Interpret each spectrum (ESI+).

{"spectrum": "S1", "pepmass": 610.4939, "z": "1+", "mz": [312.2974,311.2941,285.2784,227.2367,133.0859,117.0912,89.0602,85.1017], "intensity": [26.4,100.0,4.0,3.0,5.5,5.7,9.2,11.1], "ann": ["","C20H39O2+","C18H37O2+","","","C6H13O2+","","C6H13+"]}
Ion formula probably C32H68NO9+. A better scan would help confirm this. Confidence 0.66. Retention time: 378 s.
Candidates for C32H64O9 [M+NH4]+, with the chance of each: CCCCCCCCCCCCCCCCCC(=O)OCCOCCOCCOCCOCCOCCOCCO: 0.42 | not listed: 0.58

{"spectrum": "S2", "pepmass": 902.6760, "z": "1+", "mz": [340.3287,339.3255,177.1120,133.0859,89.0602,87.0445], "intensity": [24.4,100.0,3.8,13.3,23.3,3.3], "ann": ["","C22H43O2+","","","C4H9O2+",""]}
Tentatively CCCCCCCCCCCCCCCCCCCC(=O)OCCOCCOCCOCCOCCOCCOCCOCCOCCOCCOCCOCCOCCO or a related isomer (C46H92O15, [M+NH4]+). Confidence 0.68. Retention time: 373 s.
Candidates for C46H92O15 [M+NH4]+, with the chance of each: CCCCCCCCCCCCCCCCCCCC(=O)OCCOCCOCCOCCOCCOCCOCCOCCOCCOCCOCCOCCOCCO: 0.68 | not listed: 0.32

{"spectrum": "S3", "pepmass": 946.7112, "z": "1+", "mz": [340.3287,339.3255,301.2732,177.1120,175.1327,133.0860,117.0912,111.1171,101.0601,97.1016,89.0602,87.0446,85.1017], "intensity": [23.9,100.0,2.8,5.2,2.3,18.4,7.3,2.2,9.4,2.6,35.9,6.3,10.6], "ann": ["","C22H43O2+","","","","","C6H13O2+","","C5H9O2+","","C4H9O2+","C4H7O2+","C6H13+"]}
Ion formula probably C48H100NO16+. This ion alone may not settle the call. Confidence 0.61. Retention time: 373 s.

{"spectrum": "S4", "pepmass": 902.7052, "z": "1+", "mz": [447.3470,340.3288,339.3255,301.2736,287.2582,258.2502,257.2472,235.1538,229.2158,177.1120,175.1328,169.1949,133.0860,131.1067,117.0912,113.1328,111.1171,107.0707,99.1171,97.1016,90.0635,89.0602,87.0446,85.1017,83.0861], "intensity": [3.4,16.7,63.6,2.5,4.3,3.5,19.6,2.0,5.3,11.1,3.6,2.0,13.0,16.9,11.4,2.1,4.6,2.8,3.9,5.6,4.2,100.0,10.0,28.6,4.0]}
By mass alone: 97.1016 C7H13+, 89.0602 C4H9O2+, 87.0446 C4H7O2+, 85.1017 C6H13+. Often a marker: 89.0602 (polyethylene glycol unit); isomers are possible. Retention time: 375 s.

{"spectrum": "S5", "pepmass": 698.5399, "z": "1+", "mz": [312.2974,311.2941,283.2628,177.1121,133.0860,89.0602], "intensity": [25.3,100.0,5.2,2.7,9.4,14.1], "ann": ["","C20H39O2+","C18H35O2+","","","C4H9O2+"]}
Likely CCCCCCCCCCCCCCCCCC(=O)OCCOCCOCCOCCOCCOCCOCCOCCOCCO or a close isomer (C36H72O11, [M+NH4]+). Likely class: Fatty Acyls. Confidence 0.74. Retention time: 381 s.
Candidates for C36H72O11 [M+NH4]+, with the chance of each: CCCCCCCCCCCCCCCCCC(=O)OCCOCCOCCOCCOCCOCCOCCOCCOCCO: 0.74 | not listed: 0.26

{"spectrum": "S6", "pepmass": 712.5951, "z": "1+", "mz": [447.3459,330.3084,329.3046,325.3094,312.2974,311.2940,283.2629,283.2333,272.2665,271.2629,213.2245,177.1124,175.1353,133.0860,125.1326,117.0912,113.1327,111.1171,103.0757,99.1172,97.1016,95.0859,89.0602,87.0809,87.0445,85.1017,83.0861,81.0705], "intensity": [4.5,4.0,18.7,3.3,4.9,22.9,100.0,5.0,5.6,25.0,3.7,3.6,6.7,14.6,3.8,14.5,4.1,10.1,17.8,6.0,14.9,4.3,30.0,14.6,6.9,38.7,8.8,3.3], "ann": ["","","C20H41O3+","","","C20H39O2+","C18H35O2+","","","C17H35O2+","","","","","","C6H13O2+","C8H17+","C8H15+","C5H11O2+","C7H15+","C7H13+","C7H11+","","C5H11O+","C4H7O2+","C6H13+","C6H11+",""]}
Ion formula probably C38H82NO10+. A better scan would help confirm this. Confidence 0.72. Retention time: 379 s.

{"spectrum": "S7", "pepmass": 770.5973, "z": "1+", "mz": [340.3286,339.3255,177.1119,133.0859,89.0602], "intensity": [26.6,100.0,3.0,10.9,16.2], "ann": ["","C22H43O2+","","","C4H9O2+"]}
Ion C40H84NO12+, likely [M+NH4]+ of C40H80O12; structure open. Confidence 0.85. Retention time: 374 s.
Candidates for C40H80O12 [M+NH4]+, with the chance of each: CCCCCCCCCCCCCCCCCCCC(=O)OCCOCCOCCOCCOCCOCCOCCOCCOCCOCCO (in silico): 0.14 | CCCCCCCCC=CCCCCCCCCOCCOCCOCCOCCOCCOCCOCCOCCOCCOCCOCCO (in silico): 0.03 | not listed: 0.83

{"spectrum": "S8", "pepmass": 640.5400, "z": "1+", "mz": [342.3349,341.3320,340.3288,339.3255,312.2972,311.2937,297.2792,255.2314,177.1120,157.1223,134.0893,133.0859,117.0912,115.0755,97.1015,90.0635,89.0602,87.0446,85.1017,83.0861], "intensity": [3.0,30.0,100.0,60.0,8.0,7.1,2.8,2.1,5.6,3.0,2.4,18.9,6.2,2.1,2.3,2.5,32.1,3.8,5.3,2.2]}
Ion formula probably C34H74NO9+. A better scan would help confirm this. Retention time: 374 s.

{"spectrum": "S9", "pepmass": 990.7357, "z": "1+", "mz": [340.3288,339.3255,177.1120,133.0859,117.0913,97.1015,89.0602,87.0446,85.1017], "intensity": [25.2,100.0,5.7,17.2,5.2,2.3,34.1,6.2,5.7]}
By mass alone: 89.0602 C4H9O2+, 87.0446 C4H7O2+, 85.1017 C6H13+. Often a marker: 89.0602 (polyethylene glycol unit); isomers are possible. Retention time: 372 s.

{"spectrum": "S10", "pepmass": 726.5713, "z": "1+", "mz": [340.3286,339.3254,177.1120,133.0859,89.0602], "intensity": [26.8,100.0,2.8,9.5,13.1], "ann": ["","C22H43O2+","","",""]}
Ion C38H80NO11+, likely [M+NH4]+ of C38H76O11; structure open. Confidence 0.77. Retention time: 375 s.
Candidates for C38H76O11 [M+NH4]+, with the chance of each: CCCCCCCCC=CCCCCCCCCOCCOCCOCCOCCOCCOCCOCCOCCOCCOCCO: 0.23 | CCCCCCCCCCCCCCCCCCCC(=O)OCCOCCOCCOCCOCCOCCOCCOCCOCCO (in silico): 0.11 | not listed: 0.66

{"spectrum": "S11", "pepmass": 880.7074, "z": "1+", "mz": [880.7093,312.2972,311.2939,284.2661,283.2628,256.2349,255.2315,227.2002,95.0859,89.0602], "intensity": [3.9,2.6,12.0,19.2,95.3,17.0,100.0,12.9,2.6,2.7], "ann": ["precursor","","C20H39O2+","","C18H35O2+","","C16H31O2+","C14H27O2+","",""]}
Tentatively CCCCCCCCCCCCCCCCCC(=O)OCCOCCOCCOCCOCCOCCOCCOCCOCCOC(=O)CCCCCCCCCCC or a related isomer (C48H94O12, [M+NH4]+). Confidence 0.52. Retention time: 378 s.
Candidates for C48H94O12 [M+NH4]+, with the chance of each: CCCCCCCCCCCCCCCCCC(=O)OCCOCCOCCOCCOCCOCCOCCOCCOCCOC(=O)CCCCCCCCCCC: 0.52 | not listed: 0.48

{"spectrum": "S12", "pepmass": 836.6819, "z": "1+", "mz": [836.6859,312.2973,311.2939,284.2662,283.2628,256.2349,255.2315,227.2001,133.0859,95.0860,89.0601], "intensity": [4.7,2.6,12.1,19.3,99.3,17.7,100.0,7.1,2.0,2.7,3.4], "ann": ["precursor","","C20H39O2+","","C18H35O2+","","C16H31O2+","C14H27O2+","","",""]}
Tentatively CCCCCCCCCCCCCCCCCC(=O)OCCOCCOCCOCCOCCOCCOCCOCCOC(=O)CCCCCCCCCCC or a related isomer (C46H90O11, [M+NH4]+). Confidence 0.50. Retention time: 382 s.
Candidates for C46H90O11 [M+NH4]+, with the chance of each: CCCCCCCCCCCCCCCCCC(=O)OCCOCCOCCOCCOCCOCCOCCOCCOC(=O)CCCCCCCCCCC: 0.50 | not listed: 0.50

{"spectrum": "S13", "pepmass": 814.6611, "z": "1+", "mz": [557.4008,447.3469,340.3288,339.3255,315.2892,312.2972,311.2940,285.2784,283.2628,257.2470,177.1120,175.1328,133.0859,131.1067,121.1014,117.0912,115.0755,111.1171,109.1015,99.1172,97.1016,95.0860,90.0636,89.0602,87.0446,85.1017,83.0860,81.0706], "intensity": [3.6,3.7,10.9,35.7,8.6,3.2,13.6,8.4,12.3,11.7,6.4,4.3,11.2,18.3,3.4,10.4,3.2,4.7,4.4,3.5,8.0,4.7,4.2,100.0,13.5,24.8,5.3,4.4], "ann": ["","","","C22H43O2+","C19H39O3+","","C20H39O2+","C18H37O2+","C18H35O2+","C16H33O2+","","C9H19O3+","","C7H15O2+","","C6H13O2+","","C8H15+","C8H13+","","C7H13+","C7H11+","","","C4H7O2+","C6H13+","C6H11+","C6H9+"]}
Tentatively CCCCCCCCCCCCCCCCCCOCCOCCOCCCCCOCCOCCOCCOCCOCCOCCOCCOCCO or a related isomer (C43H88O12, [M+NH4]+). Confidence 0.51. Retention time: 381 s.

{"spectrum": "S14", "pepmass": 814.6243, "z": "1+", "mz": [340.3286,339.3254,177.1120,133.0859,89.0602,87.0445], "intensity": [26.4,100.0,3.4,12.2,20.0,2.2], "ann": ["","C22H43O2+","","","C4H9O2+",""]}
Ion C42H88NO13+, likely [M+NH4]+ of C42H84O13; structure open. Confidence 0.84. Retention time: 372 s.
Candidates for C42H84O13 [M+NH4]+, with the chance of each: CCCCCCCCCCCCCCCCCCCC(=O)OCCOCCOCCOCCOCCOCCOCCOCCOCCOCCOCCO (in silico): 0.19 | not listed: 0.81

{"spectrum": "S15", "pepmass": 858.6840, "z": "1+", "mz": [447.3465,340.3287,339.3255,329.3042,311.2946,302.2767,301.2733,257.2471,243.2314,213.2211,177.1119,175.1328,169.1949,133.0860,131.1067,125.1326,117.0912,113.1327,111.1171,103.0757,99.1172,97.1016,89.0602,87.0809,87.0446,86.1050,85.1017,83.0861], "intensity": [7.7,20.5,60.1,8.2,6.7,6.6,32.6,8.4,6.2,14.3,6.7,16.9,9.5,30.2,7.7,5.5,39.9,8.8,20.2,7.4,13.7,27.9,100.0,11.8,25.1,6.0,93.2,15.4], "ann": ["C28H47O4+","","C22H43O2+","C20H41O3+","C20H39O2+","","C18H37O3+","C16H33O2+","C15H31O2+","C14H29O+","","C9H19O3+","C12H25+","","C7H15O2+","C9H17+","C6H13O2+","C8H17+","C8H15+","C5H11O2+","C7H15+","C7H13+","","C5H11O+","C4H7O2+","","C6H13+","C6H11+"]}
Ion C45H96NO13+, likely [M+NH4]+ of C45H92O13; structure open. Likely class: Organooxygen compounds. Confidence 0.83. Retention time: 379 s.

{"spectrum": "S16", "pepmass": 776.6603, "z": "1+", "mz": [312.2972,311.2939,284.2661,283.2628,256.2349,255.2315], "intensity": [3.7,17.5,20.4,100.0,3.3,18.9], "ann": ["","C20H39O2+","","C18H35O2+","","C16H31O2+"]}
Ion formula probably C44H90NO9+. Confidence 0.66. Retention time: 384 s.
Candidates for C44H86O9 [M+NH4]+, with the chance of each: CCCCCCCCCCCCCCCC(=O)OCCOCCOCCOCCOCCOCCOC(=O)CCCCCCCCCCCCCCC: 0.45 | not listed: 0.55

{"spectrum": "S17", "pepmass": 756.6192, "z": "1+", "mz": [447.3465,316.2918,315.2888,311.2939,285.2785,283.2627,258.2509,257.2472,177.1121,175.1326,147.1015,133.0859,131.1067,129.0910,117.0912,115.0755,113.0599,111.1171,107.0706,99.1171,97.1016,90.0635,89.0602,87.0809,87.0446,85.1017,83.0861], "intensity": [3.7,2.3,10.3,5.4,6.2,23.7,3.0,13.9,4.5,3.5,2.7,6.6,18.5,2.3,11.3,3.1,8.2,3.8,2.2,3.1,6.8,4.6,100.0,2.1,11.6,25.5,3.9], "ann": ["","","C19H39O3+","C20H39O2+","C18H37O2+","C18H35O2+","","C16H33O2+","","","","","C7H15O2+","","C6H13O2+","","C6H9O2+","","","","C7H13+","","","","C4H7O2+","C6H13+",""]}
Ion C40H86NO11+, likely [M+NH4]+ of C40H82O11; structure open. A better scan would help confirm this. Confidence 0.77. Retention time: 374 s.

{"spectrum": "S18", "pepmass": 960.7544, "z": "1+", "mz": [447.3468,354.3452,353.3412,311.2941,301.2738,287.2628,283.2627,258.2503,257.2470,229.2160,177.1120,175.1353,133.0860,131.1067,117.0912,113.1328,111.1172,107.0705,99.1183,97.1016,90.0635,89.0602,87.0810,87.0445,85.1017,83.0860], "intensity": [4.1,3.9,13.8,14.2,2.6,5.0,2.4,2.9,15.5,7.6,8.7,4.0,9.8,15.6,12.0,2.3,4.1,3.3,4.2,6.7,4.1,100.0,2.6,12.6,28.8,4.4], "ann": ["C28H47O4+","","C23H45O2+","C20H39O2+","","","","","C16H33O2+","C14H29O2+","","","","C7H15O2+","C6H13O2+","","C8H15+","","C7H15+","C7H13+","","C4H9O2+","","C4H7O2+","C6H13+","C6H11+"]}
Ion C50H106NO15+, likely [M+NH4]+ of C50H102O15; structure open. Likely class: Organooxygen compounds. Confidence 0.78. Retention time: 383 s.
Candidates for C50H102O15 [M+NH4]+, with the chance of each: CCCCCCCCCCCCOCCOCCOCCOCCOCCOCCOCCOCCOCCOCCOCCOCCOCCOCCOCCCCCCCCCC (in silico): 0.09 | CCCCCCCCCCCOCCOCCOCCOCCOCCOCCOCCOCCOCCOCCOCCOCCOCCOCCOCCCCCCCCCCC: 0.03 | not listed: 0.88

{"spectrum": "S19", "pepmass": 684.5611, "z": "1+", "mz": [684.5580,667.5330,447.3456,415.2536,342.3369,341.3324,340.3287,339.3254,313.3001,312.2974,311.2942,297.2786,283.2628,255.2314,221.1382,177.1120,134.0892,133.0859,131.0703,117.0912,111.1171,101.0601,97.1015,90.0635,89.0602,87.0445,85.1017,83.0861], "intensity": [4.0,5.2,3.1,3.4,3.0,27.3,95.5,59.7,4.2,16.3,16.0,5.1,2.9,2.4,4.0,20.3,5.3,58.9,3.9,13.7,4.5,2.7,8.3,5.4,100.0,8.4,16.2,5.6], "ann": ["precursor","C36H75O10+","","","","","","C22H43O2+","","","C20H39O2+","C19H37O2+","","","","","","","","C6H13O2+","C8H15+","","C7H13+","","","C4H7O2+","C6H13+","C6H11+"]}
Tentatively CCCCCCCCCCCCCCCCCCOCCOCCOCCOCCOCCOCCOCCOCCOCCO or a related isomer (C36H74O10, [M+NH4]+). Likely class: Organooxygen compounds. Confidence 0.51. Retention time: 373 s.
Candidates for C36H74O10 [M+NH4]+, with the chance of each: CCCCCCCCCCCCCCCCCCOCCOCCOCCOCCOCCOCCOCCOCCOCCO: 0.26 | not listed: 0.74

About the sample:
Species: Homo sapiens
MS platform: Q Exactive
Preparation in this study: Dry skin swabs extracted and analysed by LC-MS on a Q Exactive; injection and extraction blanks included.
Clinical group: post rupture
Material: skin swab, left hip (dry swab)
Time: 6 days since placement
Project: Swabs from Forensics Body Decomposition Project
Tags: Corpse, Swab, Decomposition
MassIVE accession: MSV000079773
